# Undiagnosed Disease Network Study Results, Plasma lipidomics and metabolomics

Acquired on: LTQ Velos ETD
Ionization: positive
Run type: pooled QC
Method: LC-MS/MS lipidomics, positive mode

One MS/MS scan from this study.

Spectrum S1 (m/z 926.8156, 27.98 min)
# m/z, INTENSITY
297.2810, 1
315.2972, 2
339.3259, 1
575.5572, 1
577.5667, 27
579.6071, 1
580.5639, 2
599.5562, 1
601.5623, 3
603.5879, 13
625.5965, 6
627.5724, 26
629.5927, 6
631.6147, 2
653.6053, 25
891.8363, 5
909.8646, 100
Composition C59H108NO6+; not identified further. Some main peaks are unassigned, so the spectrum may be mixed.
